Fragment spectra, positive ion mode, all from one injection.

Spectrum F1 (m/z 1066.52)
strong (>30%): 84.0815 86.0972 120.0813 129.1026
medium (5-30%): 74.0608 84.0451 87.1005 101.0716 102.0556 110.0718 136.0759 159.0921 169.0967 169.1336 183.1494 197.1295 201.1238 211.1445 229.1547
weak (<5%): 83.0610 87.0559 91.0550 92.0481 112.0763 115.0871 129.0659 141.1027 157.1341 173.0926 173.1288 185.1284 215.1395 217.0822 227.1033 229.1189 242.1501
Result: Fragments with one fitting formula: 159.0921 C10H11N2+, 136.0759 C8H10NO+, 102.0556 C4H8NO2+, 101.0716 C4H9N2O+, 86.0972 C5H12N+, 84.0815 C5H10N+, 84.0451 C4H6NO+, 74.0608 C3H8NO+. Often a marker: 136.0759 (tyrosine immonium), 86.0972 (leucine or isoleucine immonium), 84.0815 (lysine or pipecolate immonium); isomers are possible. tR 536 s.

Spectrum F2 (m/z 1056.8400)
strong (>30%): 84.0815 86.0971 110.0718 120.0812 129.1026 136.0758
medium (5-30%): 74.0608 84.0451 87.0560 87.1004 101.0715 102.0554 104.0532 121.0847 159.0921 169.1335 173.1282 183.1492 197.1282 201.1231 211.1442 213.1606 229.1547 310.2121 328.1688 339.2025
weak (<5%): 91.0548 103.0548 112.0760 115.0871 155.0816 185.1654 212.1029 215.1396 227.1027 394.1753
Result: Fragments with one fitting formula: 159.0921 C10H11N2+, 110.0718 C5H8N3+, 102.0554 C4H8NO2+, 101.0715 C4H9N2O+, 87.0560 C3H7N2O+, 86.0971 C5H12N+, 84.0815 C5H10N+, 84.0451 C4H6NO+, 74.0608 C3H8NO+. Often a marker: 110.0718 (histidine immonium), 86.0971 (leucine or isoleucine immonium), 84.0815 (lysine or pipecolate immonium); isomers are possible. tR 536 s.

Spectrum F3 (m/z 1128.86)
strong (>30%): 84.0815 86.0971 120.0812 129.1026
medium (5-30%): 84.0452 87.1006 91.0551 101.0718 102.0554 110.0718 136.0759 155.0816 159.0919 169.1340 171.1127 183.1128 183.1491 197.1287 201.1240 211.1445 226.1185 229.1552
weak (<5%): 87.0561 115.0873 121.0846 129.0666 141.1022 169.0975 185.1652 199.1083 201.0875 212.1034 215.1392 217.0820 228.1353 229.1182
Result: Fragments with one fitting formula: 169.1340 C9H17N2O+, 159.0919 C10H11N2+, 136.0759 C8H10NO+, 110.0718 C5H8N3+, 102.0554 C4H8NO2+, 101.0718 C4H9N2O+, 91.0551 C7H7+, 86.0971 C5H12N+, 84.0815 C5H10N+, 84.0452 C4H6NO+. Often a marker: 136.0759 (tyrosine immonium), 110.0718 (histidine immonium), 86.0971 (leucine or isoleucine immonium); isomers are possible. tR 536 s.

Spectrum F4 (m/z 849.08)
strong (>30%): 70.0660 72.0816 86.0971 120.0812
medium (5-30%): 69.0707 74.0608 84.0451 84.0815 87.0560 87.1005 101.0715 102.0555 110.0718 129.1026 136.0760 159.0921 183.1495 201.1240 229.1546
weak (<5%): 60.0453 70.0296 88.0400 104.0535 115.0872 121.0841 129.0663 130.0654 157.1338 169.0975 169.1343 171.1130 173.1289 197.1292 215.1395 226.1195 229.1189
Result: Fragments with one fitting formula: 159.0921 C10H11N2+, 136.0760 C8H10NO+, 102.0555 C4H8NO2+, 101.0715 C4H9N2O+, 87.0560 C3H7N2O+, 86.0971 C5H12N+, 84.0815 C5H10N+, 84.0451 C4H6NO+, 74.0608 C3H8NO+, 72.0816 C4H10N+, 70.0660 C4H8N+, 69.0707 C5H9+. Often a marker: 136.0760 (tyrosine immonium), 86.0971 (leucine or isoleucine immonium), 84.0815 (lysine or pipecolate immonium); isomers are possible. tR 536 s.

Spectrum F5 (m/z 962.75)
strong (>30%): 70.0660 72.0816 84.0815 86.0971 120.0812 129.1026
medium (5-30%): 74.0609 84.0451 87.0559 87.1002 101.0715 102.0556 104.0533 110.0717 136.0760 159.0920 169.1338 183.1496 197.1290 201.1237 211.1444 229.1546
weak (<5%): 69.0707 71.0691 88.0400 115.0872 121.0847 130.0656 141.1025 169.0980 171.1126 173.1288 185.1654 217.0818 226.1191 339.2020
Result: Fragments with one fitting formula: 159.0920 C10H11N2+, 136.0760 C8H10NO+, 110.0717 C5H8N3+, 102.0556 C4H8NO2+, 101.0715 C4H9N2O+, 87.0559 C3H7N2O+, 86.0971 C5H12N+, 84.0815 C5H10N+, 84.0451 C4H6NO+, 74.0609 C3H8NO+, 72.0816 C4H10N+, 70.0660 C4H8N+. Often a marker: 136.0760 (tyrosine immonium), 110.0717 (histidine immonium), 86.0971 (leucine or isoleucine immonium); isomers are possible. tR 536 s.

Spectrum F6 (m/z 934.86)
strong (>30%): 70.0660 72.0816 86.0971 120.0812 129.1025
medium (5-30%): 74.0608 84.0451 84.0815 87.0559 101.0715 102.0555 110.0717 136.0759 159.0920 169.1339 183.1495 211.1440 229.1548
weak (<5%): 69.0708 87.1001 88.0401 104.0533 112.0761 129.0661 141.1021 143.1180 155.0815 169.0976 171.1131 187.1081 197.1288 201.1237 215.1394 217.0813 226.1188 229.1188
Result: Fragments with one fitting formula: 169.1339 C9H17N2O+, 159.0920 C10H11N2+, 110.0717 C5H8N3+, 102.0555 C4H8NO2+, 101.0715 C4H9N2O+, 87.0559 C3H7N2O+, 86.0971 C5H12N+, 84.0815 C5H10N+, 84.0451 C4H6NO+, 74.0608 C3H8NO+, 72.0816 C4H10N+, 70.0660 C4H8N+. Often a marker: 110.0717 (histidine immonium), 86.0971 (leucine or isoleucine immonium), 84.0815 (lysine or pipecolate immonium); isomers are possible. tR 537 s.

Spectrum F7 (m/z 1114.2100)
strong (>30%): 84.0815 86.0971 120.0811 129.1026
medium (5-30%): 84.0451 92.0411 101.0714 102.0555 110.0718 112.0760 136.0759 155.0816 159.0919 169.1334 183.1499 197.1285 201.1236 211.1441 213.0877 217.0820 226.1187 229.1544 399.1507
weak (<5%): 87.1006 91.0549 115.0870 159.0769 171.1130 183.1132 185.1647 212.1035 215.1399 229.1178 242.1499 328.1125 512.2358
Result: Fragments with one fitting formula: 159.0919 C10H11N2+, 112.0760 C6H10NO+, 102.0555 C4H8NO2+, 101.0714 C4H9N2O+, 86.0971 C5H12N+, 84.0815 C5H10N+, 84.0451 C4H6NO+. Often a marker: 86.0971 (leucine or isoleucine immonium), 84.0815 (lysine or pipecolate immonium), 84.0451 (glutamate or glutamine fragment); isomers are possible. tR 537 s.

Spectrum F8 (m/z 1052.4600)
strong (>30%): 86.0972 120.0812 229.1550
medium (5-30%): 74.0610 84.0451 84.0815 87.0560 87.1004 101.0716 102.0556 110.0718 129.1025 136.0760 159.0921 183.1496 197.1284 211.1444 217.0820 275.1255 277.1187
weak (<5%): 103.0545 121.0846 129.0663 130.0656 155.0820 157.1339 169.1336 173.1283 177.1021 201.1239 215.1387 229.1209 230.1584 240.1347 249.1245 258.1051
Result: Fragments with one fitting formula: 159.0921 C10H11N2+, 136.0760 C8H10NO+, 102.0556 C4H8NO2+, 101.0716 C4H9N2O+, 87.0560 C3H7N2O+, 86.0972 C5H12N+, 84.0815 C5H10N+, 84.0451 C4H6NO+, 74.0610 C3H8NO+. Often a marker: 86.0972 (leucine or isoleucine immonium), 84.0815 (lysine or pipecolate immonium), 84.0451 (glutamate or glutamine fragment); isomers are possible. tR 538 s.

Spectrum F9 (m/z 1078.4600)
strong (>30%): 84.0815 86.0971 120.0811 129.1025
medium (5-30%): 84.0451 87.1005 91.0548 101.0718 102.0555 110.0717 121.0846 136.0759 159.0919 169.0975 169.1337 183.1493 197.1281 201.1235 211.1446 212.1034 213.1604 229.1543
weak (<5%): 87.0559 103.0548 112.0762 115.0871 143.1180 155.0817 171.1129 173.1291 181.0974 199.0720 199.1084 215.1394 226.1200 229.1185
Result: Fragments with one fitting formula: 169.0975 C8H13N2O2+, 159.0919 C10H11N2+, 136.0759 C8H10NO+, 110.0717 C5H8N3+, 102.0555 C4H8NO2+, 101.0718 C4H9N2O+, 91.0548 C7H7+, 86.0971 C5H12N+, 84.0815 C5H10N+, 84.0451 C4H6NO+. Often a marker: 136.0759 (tyrosine immonium), 110.0717 (histidine immonium), 86.0971 (leucine or isoleucine immonium); isomers are possible. tR 538 s.

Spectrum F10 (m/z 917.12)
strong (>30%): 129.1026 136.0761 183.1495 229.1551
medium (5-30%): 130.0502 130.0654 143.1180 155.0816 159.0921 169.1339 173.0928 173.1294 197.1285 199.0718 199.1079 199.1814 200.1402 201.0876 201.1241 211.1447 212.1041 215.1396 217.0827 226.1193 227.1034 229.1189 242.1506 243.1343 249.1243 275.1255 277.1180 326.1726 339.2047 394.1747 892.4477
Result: Fragments with one fitting formula: 173.0928 C7H13N2O3+, 169.1339 C9H17N2O+, 159.0921 C10H11N2+, 136.0761 C8H10NO+, 130.0654 C9H8N+, 130.0502 C5H8NO3+. Often a marker: 159.0921 (tryptophan immonium), 136.0761 (tyrosine immonium); isomers are possible. tR 538 s.

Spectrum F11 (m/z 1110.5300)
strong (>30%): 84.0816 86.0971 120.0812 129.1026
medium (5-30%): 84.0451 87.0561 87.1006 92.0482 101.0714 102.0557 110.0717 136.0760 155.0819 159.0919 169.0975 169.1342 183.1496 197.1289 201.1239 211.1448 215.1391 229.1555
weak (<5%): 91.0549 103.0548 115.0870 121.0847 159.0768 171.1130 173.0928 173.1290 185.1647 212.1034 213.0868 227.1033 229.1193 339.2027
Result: Fragments with one fitting formula: 169.1342 C9H17N2O+, 169.0975 C8H13N2O2+, 159.0919 C10H11N2+, 155.0819 C7H11N2O2+, 136.0760 C8H10NO+, 110.0717 C5H8N3+, 102.0557 C4H8NO2+, 101.0714 C4H9N2O+, 87.0561 C3H7N2O+, 86.0971 C5H12N+, 84.0816 C5H10N+, 84.0451 C4H6NO+. Often a marker: 136.0760 (tyrosine immonium), 110.0717 (histidine immonium), 86.0971 (leucine or isoleucine immonium); isomers are possible. tR 539 s.

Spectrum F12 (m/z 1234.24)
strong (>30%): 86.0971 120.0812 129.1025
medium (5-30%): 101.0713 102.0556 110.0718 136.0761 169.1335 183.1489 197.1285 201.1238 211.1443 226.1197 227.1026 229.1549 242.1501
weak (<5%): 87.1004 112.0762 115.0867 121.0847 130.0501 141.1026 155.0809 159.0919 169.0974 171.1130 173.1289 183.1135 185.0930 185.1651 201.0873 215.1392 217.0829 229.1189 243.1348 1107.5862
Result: Fragments with one fitting formula: 136.0761 C8H10NO+, 102.0556 C4H8NO2+, 101.0713 C4H9N2O+, 86.0971 C5H12N+. Often a marker: 136.0761 (tyrosine immonium), 86.0971 (leucine or isoleucine immonium); isomers are possible. tR 539 s.

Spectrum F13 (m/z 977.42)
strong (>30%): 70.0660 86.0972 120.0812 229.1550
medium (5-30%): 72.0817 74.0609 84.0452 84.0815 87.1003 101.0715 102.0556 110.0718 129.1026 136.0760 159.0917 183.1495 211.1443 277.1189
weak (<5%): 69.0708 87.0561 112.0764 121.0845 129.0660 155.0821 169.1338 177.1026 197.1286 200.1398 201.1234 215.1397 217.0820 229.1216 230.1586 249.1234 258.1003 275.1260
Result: Fragments with one fitting formula: 159.0917 C10H11N2+, 136.0760 C8H10NO+, 102.0556 C4H8NO2+, 101.0715 C4H9N2O+, 86.0972 C5H12N+, 84.0815 C5H10N+, 84.0452 C4H6NO+, 74.0609 C3H8NO+, 72.0817 C4H10N+, 70.0660 C4H8N+. Often a marker: 86.0972 (leucine or isoleucine immonium), 84.0815 (lysine or pipecolate immonium), 84.0452 (glutamate or glutamine fragment); isomers are possible. tR 539 s.

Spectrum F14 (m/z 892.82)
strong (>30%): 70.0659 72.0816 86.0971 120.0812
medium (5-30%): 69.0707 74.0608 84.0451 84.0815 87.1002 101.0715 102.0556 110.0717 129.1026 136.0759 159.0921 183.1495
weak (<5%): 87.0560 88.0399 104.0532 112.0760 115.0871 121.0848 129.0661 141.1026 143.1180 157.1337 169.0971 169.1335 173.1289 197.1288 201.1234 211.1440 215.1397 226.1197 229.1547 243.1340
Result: Fragments with one fitting formula: 159.0921 C10H11N2+, 136.0759 C8H10NO+, 110.0717 C5H8N3+, 102.0556 C4H8NO2+, 101.0715 C4H9N2O+, 86.0971 C5H12N+, 84.0815 C5H10N+, 84.0451 C4H6NO+, 74.0608 C3H8NO+, 72.0816 C4H10N+, 70.0659 C4H8N+, 69.0707 C5H9+. Often a marker: 136.0759 (tyrosine immonium), 86.0971 (leucine or isoleucine immonium), 84.0815 (lysine or pipecolate immonium); isomers are possible. tR 539 s.

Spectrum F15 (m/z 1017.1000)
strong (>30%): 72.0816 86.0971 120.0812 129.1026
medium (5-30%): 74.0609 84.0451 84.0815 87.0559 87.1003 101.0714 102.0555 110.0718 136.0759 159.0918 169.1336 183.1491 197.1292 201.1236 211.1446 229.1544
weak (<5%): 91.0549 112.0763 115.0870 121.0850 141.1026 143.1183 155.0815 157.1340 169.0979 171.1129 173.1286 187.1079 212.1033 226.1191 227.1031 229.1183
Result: Fragments with one fitting formula: 159.0918 C10H11N2+, 136.0759 C8H10NO+, 102.0555 C4H8NO2+, 101.0714 C4H9N2O+, 87.0559 C3H7N2O+, 86.0971 C5H12N+, 84.0815 C5H10N+, 84.0451 C4H6NO+, 74.0609 C3H8NO+, 72.0816 C4H10N+. Often a marker: 136.0759 (tyrosine immonium), 86.0971 (leucine or isoleucine immonium), 84.0815 (lysine or pipecolate immonium); isomers are possible. tR 540 s.

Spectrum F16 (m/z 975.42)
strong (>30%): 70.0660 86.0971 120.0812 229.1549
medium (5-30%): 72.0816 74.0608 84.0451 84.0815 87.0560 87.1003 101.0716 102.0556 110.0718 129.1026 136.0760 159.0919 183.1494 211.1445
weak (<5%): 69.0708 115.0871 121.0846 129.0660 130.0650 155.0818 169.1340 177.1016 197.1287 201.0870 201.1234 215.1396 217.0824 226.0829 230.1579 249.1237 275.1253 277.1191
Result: Fragments with one fitting formula: 159.0919 C10H11N2+, 136.0760 C8H10NO+, 102.0556 C4H8NO2+, 101.0716 C4H9N2O+, 87.0560 C3H7N2O+, 86.0971 C5H12N+, 84.0815 C5H10N+, 84.0451 C4H6NO+, 74.0608 C3H8NO+, 72.0816 C4H10N+, 70.0660 C4H8N+. Often a marker: 86.0971 (leucine or isoleucine immonium), 84.0815 (lysine or pipecolate immonium), 84.0451 (glutamate or glutamine fragment); isomers are possible. tR 540 s.

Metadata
Source: Nostoc punctiforme
Mass spectrometer: Q Exactive
Preparation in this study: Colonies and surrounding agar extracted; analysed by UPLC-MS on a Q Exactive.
Genotype: pks2 knockout
Strain: ATCC 29133 (PCC 73102)
Dataset: Nostoc punctiforme ATCC 29133
MassIVE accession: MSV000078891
